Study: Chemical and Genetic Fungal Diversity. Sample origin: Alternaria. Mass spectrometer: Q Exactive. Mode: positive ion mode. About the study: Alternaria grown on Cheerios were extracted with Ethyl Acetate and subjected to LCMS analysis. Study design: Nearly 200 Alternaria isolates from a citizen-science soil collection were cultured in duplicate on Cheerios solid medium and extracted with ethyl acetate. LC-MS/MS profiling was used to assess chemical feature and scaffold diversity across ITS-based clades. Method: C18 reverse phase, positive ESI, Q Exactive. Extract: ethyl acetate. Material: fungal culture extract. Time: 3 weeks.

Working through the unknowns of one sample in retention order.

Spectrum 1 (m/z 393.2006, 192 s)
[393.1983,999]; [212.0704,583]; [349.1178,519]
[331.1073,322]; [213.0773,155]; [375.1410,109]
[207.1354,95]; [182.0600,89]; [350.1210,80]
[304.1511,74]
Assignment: Tentative composition C18H30N2NaO6+. This scan alone may not settle the call.

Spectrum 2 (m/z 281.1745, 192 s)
[133.1011,999] "C10H13+"; [258.0915,586]; [147.1167,555] "C11H15+"
[263.1639,495] "C16H23O3+"; [178.0861,469]; [193.1222,445] "C12H17O2+"
[222.1123,409]; [175.1117,404] "C12H15O+"; [173.0961,399]
[245.1534,393] "C16H21O2+"
Assignment: C16H25O4+; most likely C16H24O4 as [M+H]+. No structure assigned. (p = 0.73).
Candidates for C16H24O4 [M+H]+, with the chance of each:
- CC1CCCC=CC2CC(O)CC2C(O)C=CC(=O)O1 (12%)
- other (88%)

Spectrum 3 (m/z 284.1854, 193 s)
[130.0652,999]; [284.1845,510] "C15H26NO4+ (precursor)"; [189.0911,285] "C12H13O2+"
[123.1168,243] "C9H15+"; [235.0965,212]; [202.1075,207] "C9H16NO4+"
[81.0699,193] "C6H9+"; [217.0860,184]; [267.1130,167]
[207.1016,149] "C12H15O3+"
Assignment: Tentative composition C15H26NO4+. (p = 0.77)

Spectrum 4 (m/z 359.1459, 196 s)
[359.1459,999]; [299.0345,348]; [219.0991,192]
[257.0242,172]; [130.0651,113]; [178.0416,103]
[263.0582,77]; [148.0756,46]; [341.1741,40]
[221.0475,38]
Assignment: C18H24NaO6+; most likely C18H24O6 as [M+Na]+. No structure assigned.

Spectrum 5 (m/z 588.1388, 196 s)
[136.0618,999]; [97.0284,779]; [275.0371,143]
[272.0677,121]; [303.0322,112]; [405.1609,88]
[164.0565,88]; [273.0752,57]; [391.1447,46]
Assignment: Small ions: 164.0565 C6H6N5O+, 136.0618 C5H6N5+, 97.0284 C5H5O2+. No formula scored well. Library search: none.

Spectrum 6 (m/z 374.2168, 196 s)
[321.1711,999]; [303.1595,955] "C18H23O4+"; [357.1308,784]
[285.1485,574] "C18H21O3+"; [334.0898,381]; [267.1376,362]
[179.1066,297] "C11H15O2+"; [161.0961,235] "C11H13O+"; [99.0440,218] "C5H7O2+"
[249.1250,203]
Assignment: Tentative composition C18H32NO7+. Another ion of the same compound would help confirm this. (p = 0.58)

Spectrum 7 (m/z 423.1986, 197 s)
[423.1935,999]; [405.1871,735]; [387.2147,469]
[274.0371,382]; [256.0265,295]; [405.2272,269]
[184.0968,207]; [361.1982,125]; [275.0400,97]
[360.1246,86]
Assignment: Mass differences fit H2O to 405.1871. No formula scored well. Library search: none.

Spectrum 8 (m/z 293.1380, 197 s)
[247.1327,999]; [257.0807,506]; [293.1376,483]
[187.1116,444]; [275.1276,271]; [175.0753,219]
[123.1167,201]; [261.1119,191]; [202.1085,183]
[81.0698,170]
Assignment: Mass differences fit H2O to 275.1276, CH4O to 261.1119, CH2O2 to 247.1327. Small ions: 123.1167 C9H15+, 81.0698 C6H9+. No formula scored well. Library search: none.

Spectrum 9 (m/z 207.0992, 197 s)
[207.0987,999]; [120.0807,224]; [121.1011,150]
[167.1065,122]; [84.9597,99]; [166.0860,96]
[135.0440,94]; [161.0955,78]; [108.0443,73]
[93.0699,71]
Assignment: Small ions: 161.0955 C11H13O+, 93.0699 C7H9+. No formula scored well. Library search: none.

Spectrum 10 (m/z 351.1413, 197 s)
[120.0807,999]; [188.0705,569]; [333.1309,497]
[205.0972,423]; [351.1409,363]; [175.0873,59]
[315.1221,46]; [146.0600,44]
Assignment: Likely calcium adduct ion: CaC16H27N2O2S+. (p = 0.51)

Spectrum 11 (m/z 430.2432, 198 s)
[216.1229,999] "C10H18NO4+"; [430.2431,310] "C21H36NO8+ (precursor)"; [123.1167,271] "C9H15+"
[159.0651,235] "C7H11O4+"; [115.0389,106] "C5H7O3+"; [81.0699,80] "C6H9+"
[102.0913,70] "C5H12NO+"; [84.0807,61] "C5H10N+ tetrahydropyridinium (piperidine type)"; [217.1263,59]
[176.0916,46] "C7H14NO4+"
Assignment: [M+H]+ of C21H35NO8, probably COC(=O)CCC(=O)OCCN1C(C)(C)CC(OC(=O)CCC(=O)OC)CC1(C)C. Likely class: Carboxylic acids and derivatives. (p = 0.78).
Candidates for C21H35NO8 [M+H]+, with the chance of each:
- COC(=O)CCC(=O)OCCN1C(C)(C)CC(OC(=O)CCC(=O)OC)CC1(C)C (78%)
- other (22%)

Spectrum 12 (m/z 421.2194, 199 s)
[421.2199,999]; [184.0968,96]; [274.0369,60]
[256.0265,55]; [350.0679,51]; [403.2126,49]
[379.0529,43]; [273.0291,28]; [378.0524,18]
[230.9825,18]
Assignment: Composition C21H34NaO7+; not identified further. This scan alone may not settle the call.

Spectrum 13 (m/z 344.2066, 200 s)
[102.0913,999]; [135.0804,617] "C9H11O+"; [165.0758,347] "C6H13O5+"
[123.1168,316] "C9H15+"; [147.1168,301] "C11H15+"; [129.0545,228] "C6H9O3+"
[69.0336,214] "C4H5O+"; [199.1481,205] "C15H19+"; [185.1324,177] "C14H17+"
[157.1011,169] "C12H13+"
Assignment: Tentative composition C17H30NO6+. (p = 0.73)

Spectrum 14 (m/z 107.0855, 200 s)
[79.0542,999] "C6H7+"; [107.0855,390] "C8H11+ (precursor)"; [95.0491,303]
[91.0542,282] "C7H7+"; [105.0699,149]; [53.0389,142] "C4H5+"
[105.0447,72]; [80.0495,53]; [80.0574,52]
Assignment: Tentative composition C8H11+. (p = 0.82)

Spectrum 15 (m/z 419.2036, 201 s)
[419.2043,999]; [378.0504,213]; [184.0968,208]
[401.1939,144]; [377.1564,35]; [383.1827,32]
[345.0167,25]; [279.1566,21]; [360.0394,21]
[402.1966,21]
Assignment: C21H32NaO7+; most likely C21H32O7 as [M+Na]+. No structure assigned.

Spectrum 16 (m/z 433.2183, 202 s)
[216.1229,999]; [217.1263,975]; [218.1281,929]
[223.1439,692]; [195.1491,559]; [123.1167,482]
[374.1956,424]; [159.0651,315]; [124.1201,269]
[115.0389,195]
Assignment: Small ions: 159.0651 C7H11O4+, 123.1167 C9H15+, 115.0389 C5H7O3+. No formula scored well. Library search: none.

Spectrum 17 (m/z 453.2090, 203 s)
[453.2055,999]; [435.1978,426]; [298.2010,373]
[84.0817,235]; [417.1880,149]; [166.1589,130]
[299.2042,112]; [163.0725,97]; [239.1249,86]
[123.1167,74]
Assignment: Mass differences fit H2O to 435.1978, 2 H2O to 417.1880. Small ions: 166.1589 C11H20N+, 123.1167 C9H15+. No formula scored well. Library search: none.

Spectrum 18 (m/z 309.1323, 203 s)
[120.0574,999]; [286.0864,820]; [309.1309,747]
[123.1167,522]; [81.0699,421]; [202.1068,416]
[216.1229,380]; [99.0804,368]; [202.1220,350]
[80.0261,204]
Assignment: Small ions: 123.1167 C9H15+, 99.0804 C6H11O+, 81.0699 C6H9+. No formula scored well. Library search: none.

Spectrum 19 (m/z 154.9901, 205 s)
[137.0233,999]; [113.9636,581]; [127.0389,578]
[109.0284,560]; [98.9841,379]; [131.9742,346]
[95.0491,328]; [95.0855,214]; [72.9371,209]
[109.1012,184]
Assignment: Likely iron adduct ion: FeC4H7N2O+. (p = 0.93)

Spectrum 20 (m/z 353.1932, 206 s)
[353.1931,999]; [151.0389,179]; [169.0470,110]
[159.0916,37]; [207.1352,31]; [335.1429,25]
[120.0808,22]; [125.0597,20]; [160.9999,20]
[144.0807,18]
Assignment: Mass differences fit C6H10O4 to 207.1352. Ranked ion formulas (unconfirmed): C15H25N6O4+ 0.66. The first would be C15H24N6O4 as [M+H]+. Assuming C15H25N6O4+: assigned ions: 207.1352 C9H15N6+, 159.0916 C10H11N2+, 151.0389 C8H7O3+, 144.0807 C10H10N+, 125.0597 C7H9O2+, 120.0808 C8H10N+. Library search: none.

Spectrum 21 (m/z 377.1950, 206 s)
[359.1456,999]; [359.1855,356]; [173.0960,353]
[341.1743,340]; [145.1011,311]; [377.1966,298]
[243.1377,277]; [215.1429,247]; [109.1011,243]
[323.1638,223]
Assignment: Mass differences fit H2O to 359.1855, 2 H2O to 341.1743, 3 H2O to 323.1638, C6H10O5 to 215.1429. Small ions: 145.1011 C11H13+, 109.1011 C8H13+. No formula scored well. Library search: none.

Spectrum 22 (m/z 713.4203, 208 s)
[216.1229,999] "C10H18NO4+"; [123.1167,288] "C9H15+"; [298.2010,282] "C16H28NO4+"
[84.0807,257] "C5H10N+"; [713.4204,230] "C36H61N2O12+ (precursor)"; [159.0650,209] "C7H11O4+"
[81.0699,95] "C6H9+"; [499.3011,89] "C25H43N2O8+"; [115.0389,82] "C5H7O3+"
[435.1979,76] "C18H31N2O10+"
Assignment: Tentative composition C36H61N2O12+. (p = 0.67)

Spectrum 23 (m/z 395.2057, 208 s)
[359.1862,999] "C21H27O5+"; [377.1976,888]; [377.1552,791]
[341.1742,769] "C21H25O4+"; [145.1011,694] "C11H13+"; [395.2079,657] "C21H31O7+ (precursor)"
[95.0855,647] "C7H11+"; [109.1012,642] "C8H13+"; [81.0699,578] "C6H9+"
[107.0855,516] "C8H11+"
Assignment: C21H31O7+; most likely C21H30O7 as [M+H]+. No structure assigned. (p = 0.76)

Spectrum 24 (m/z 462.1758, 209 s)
[184.0968,999] "C9H14NO3+"; [261.0756,750] "C14H13O5+"; [217.0858,407] "C13H13O3+"
[202.1801,200]; [235.0964,102] "C13H15O4+"; [243.0650,96] "C14H11O4+"
[139.0752,73] "C8H11O2+"; [262.0791,66]; [233.0808,65] "C13H13O4+"
[421.2191,62]
Assignment: C23H28NO9+; most likely C23H27NO9 as [M+H]+. No structure assigned. (p = 0.81)

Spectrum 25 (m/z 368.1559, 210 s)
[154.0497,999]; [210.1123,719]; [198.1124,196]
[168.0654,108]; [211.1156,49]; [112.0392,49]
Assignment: Small ions: 168.0654 C8H10NO3+, 154.0497 C7H8NO3+. No formula scored well. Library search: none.

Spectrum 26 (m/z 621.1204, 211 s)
[301.0680,999] "C14H14NaO6+"; [257.0783,517] "C13H14NaO4+"; [283.0575,233] "C14H12NaO5+"
[343.0420,121] "C15H12NaO8+"; [299.0523,90] "C14H12NaO6+"; [302.0713,81]
[258.0820,42]
Assignment: Tentative composition C29H26NaO14+. Another ion of the same compound would help confirm this. (p = 0.76)

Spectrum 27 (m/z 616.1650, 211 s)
[303.0497,999] "C15H11O7+"; [261.0757,779] "C14H13O5+"; [217.0858,276] "C13H13O3+"
[231.0650,147] "C13H11O4+"; [235.0965,138] "C13H15O4+"; [279.0861,117] "C14H15O6+"
[304.0531,110]; [321.0604,101] "C15H13O8+"; [243.0651,99] "C14H11O4+"
[277.0705,85] "C14H13O6+"
Assignment: C29H30NO14+; most likely C29H26O14 as [M+NH4]+. No structure assigned. This scan alone may not settle the call. (p = 0.79)

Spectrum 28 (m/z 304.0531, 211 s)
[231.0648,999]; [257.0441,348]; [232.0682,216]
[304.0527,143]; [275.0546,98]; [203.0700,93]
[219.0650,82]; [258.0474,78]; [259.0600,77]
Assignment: Tentative composition C15H11O7+. What was isolated is the M+1 isotope of that ion. (p = 0.61)

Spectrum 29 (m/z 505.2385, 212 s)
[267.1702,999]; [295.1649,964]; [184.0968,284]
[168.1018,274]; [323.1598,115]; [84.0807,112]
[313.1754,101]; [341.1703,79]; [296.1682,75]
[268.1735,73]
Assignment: Small ions: 84.0807 C5H10N+. No formula scored well. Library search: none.

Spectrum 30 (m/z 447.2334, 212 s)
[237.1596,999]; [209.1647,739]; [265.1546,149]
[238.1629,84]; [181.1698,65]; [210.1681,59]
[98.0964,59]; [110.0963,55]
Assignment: Ranked ion formulas (unconfirmed): C20H35N2O9+ 0.66. Assuming C20H35N2O9+: assigned ions: 265.1546 C14H21N2O3+, 237.1596 C13H21N2O2+, 209.1647 C12H21N2O+, 181.1698 C11H21N2+, 110.0963 C7H12N+, 98.0964 C6H12N+. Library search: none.

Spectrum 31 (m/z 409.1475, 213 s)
[373.1253,999]; [391.1356,761] "C18H24NaO8+"; [409.1453,736] "C18H26NaO9+ (precursor)"
[347.1461,502] "C17H24NaO6+"; [392.1081,317]; [374.1291,116]
[391.2123,90]; [95.0869,85]; [107.0869,78]
[245.1150,77] "C13H18NaO3+"
Assignment: Tentative composition C18H26NaO9+. This scan alone may not settle the call. (p = 0.86)

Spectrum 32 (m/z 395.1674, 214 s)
[359.1461,999]; [275.1253,955] "C14H20NaO4+"; [395.1668,451] "C18H28NaO8+ (precursor)"
[377.1564,244] "C18H26NaO7+"; [125.0209,232] "C4H6NaO3+"; [360.1495,130]
[276.1285,98]
Assignment: C18H28NaO8+; most likely C18H28O8 as [M+Na]+. No structure assigned. (p = 0.82)

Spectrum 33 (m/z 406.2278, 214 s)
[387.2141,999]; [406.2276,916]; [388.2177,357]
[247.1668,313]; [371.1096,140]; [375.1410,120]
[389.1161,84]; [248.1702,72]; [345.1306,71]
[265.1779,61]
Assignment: Tentative composition C21H34NaO6+. What was isolated is the M+1 isotope of that ion. (p = 0.56)

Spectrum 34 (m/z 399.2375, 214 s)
[197.0806,999] "C10H13O4+"; [363.2152,880] "C21H31O5+"; [345.2053,851] "C21H29O4+"
[109.1012,739] "C8H13+"; [241.1209,697]; [127.1117,606] "C8H15O+"
[381.1660,580]; [145.1011,505] "C11H13+"; [327.1950,496] "C21H27O3+"
[81.0699,468] "C6H9+"
Assignment: Tentative composition C21H35O7+. (p = 0.68)
